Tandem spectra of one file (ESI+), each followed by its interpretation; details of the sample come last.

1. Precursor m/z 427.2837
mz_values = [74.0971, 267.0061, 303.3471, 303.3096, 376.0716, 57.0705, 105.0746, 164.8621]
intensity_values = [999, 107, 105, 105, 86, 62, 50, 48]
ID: By mass alone: 74.0971 C4H12N+, 57.0705 C4H9+. Formula: undetermined. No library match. Retention 106 s.

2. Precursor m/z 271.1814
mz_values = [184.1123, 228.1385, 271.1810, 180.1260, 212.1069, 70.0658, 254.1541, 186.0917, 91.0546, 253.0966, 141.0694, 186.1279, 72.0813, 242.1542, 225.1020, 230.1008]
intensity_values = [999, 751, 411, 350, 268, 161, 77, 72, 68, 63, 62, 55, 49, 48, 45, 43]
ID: Tentative composition C17H23N2O+. Confidence 0.88. Retention 127 s.
Fragment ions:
  271.1810 C17H23N2O+ precursor
  254.1541 C17H20NO+ (loss of NH3)
  242.1542 C16H20NO+ (loss of CH3N)
  228.1385 C15H18NO+ (loss of C2H5N)
  212.1069 C14H14NO+ (loss of C3H9N)
  186.1279 C13H16N+ (loss of C4H7NO)
  186.0917 C12H12NO+ (loss of C5H11N)
  184.1123 C13H14N+ (loss of C4H9NO)
  180.1260 C10H16N2O+•
  141.0694 C11H9+
  91.0546 C7H7+
  72.0813 C4H10N+
  70.0658 C4H8N+

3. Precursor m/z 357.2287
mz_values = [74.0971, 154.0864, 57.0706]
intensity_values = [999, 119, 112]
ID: Formula candidates: C20H29N4O2+, score 0.75. If right, neutral C20H28N4O2, [M+H]+. Under C20H29N4O2+: assigned ions: 154.0864 C8H12NO2+, 74.0971 C4H12N+, 57.0706 C4H9+. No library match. Retention 124 s.

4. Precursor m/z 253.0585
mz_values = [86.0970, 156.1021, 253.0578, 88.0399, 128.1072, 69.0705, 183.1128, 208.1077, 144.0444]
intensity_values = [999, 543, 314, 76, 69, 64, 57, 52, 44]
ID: Ion formula C12H10N2NaO3+; adduct and structure open. This ion alone may not settle the call. Some main peaks are unassigned, so the spectrum may be mixed. Retention 104 s.

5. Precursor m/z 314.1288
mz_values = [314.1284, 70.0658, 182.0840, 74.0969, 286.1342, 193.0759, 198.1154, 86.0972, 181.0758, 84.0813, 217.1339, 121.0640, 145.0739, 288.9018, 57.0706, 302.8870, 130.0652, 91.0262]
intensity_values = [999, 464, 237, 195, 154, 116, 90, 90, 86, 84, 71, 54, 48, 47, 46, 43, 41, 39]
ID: Precursor loses CO to 286.1342. By mass alone: 130.0652 C9H8N+, 84.0813 C5H10N+, 74.0969 C4H12N+. Possible markers: 84.0813 (lysine or pipecolate immonium). Formula: undetermined. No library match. Retention 133 s.

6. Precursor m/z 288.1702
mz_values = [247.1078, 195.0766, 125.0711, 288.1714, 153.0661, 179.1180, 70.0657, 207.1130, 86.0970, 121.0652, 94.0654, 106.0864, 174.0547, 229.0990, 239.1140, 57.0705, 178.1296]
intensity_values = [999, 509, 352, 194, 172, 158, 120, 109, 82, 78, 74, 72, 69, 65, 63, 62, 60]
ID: By mass alone: 153.0661 C7H9N2O2+, 125.0711 C6H9N2O+, 121.0652 C8H9O+, 106.0864 C4H12NO2+, 94.0654 C6H8N+, 86.0970 C5H12N+, 70.0657 C4H8N+, 57.0705 C4H9+. Formula: undetermined. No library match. Retention 103 s.

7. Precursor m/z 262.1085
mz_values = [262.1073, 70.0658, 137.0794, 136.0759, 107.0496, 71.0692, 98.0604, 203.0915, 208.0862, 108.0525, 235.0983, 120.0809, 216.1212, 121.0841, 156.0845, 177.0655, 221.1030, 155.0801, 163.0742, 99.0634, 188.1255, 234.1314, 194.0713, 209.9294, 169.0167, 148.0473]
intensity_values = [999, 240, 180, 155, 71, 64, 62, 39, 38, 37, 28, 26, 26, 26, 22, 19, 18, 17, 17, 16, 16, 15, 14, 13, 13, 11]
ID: Precursor loses HCN to 235.0983. By mass alone: 136.0759 C8H10NO+, 120.0809 C8H10N+, 107.0496 C7H7O+, 98.0604 C5H8NO+. Possible markers: 136.0759 (tyrosine immonium). Formula: undetermined. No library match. Retention 133 s.

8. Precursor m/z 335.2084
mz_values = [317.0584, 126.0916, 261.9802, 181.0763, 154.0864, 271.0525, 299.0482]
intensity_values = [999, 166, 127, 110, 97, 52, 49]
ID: By mass alone: 154.0864 C8H12NO2+, 126.0916 C7H12NO+. Formula: undetermined. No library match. Retention 112 s.

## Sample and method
Organism: Bacillus subtilis
Treatment: sulfamethoxazole
Dataset: ChemProp2-Xenobiotic Metabolism
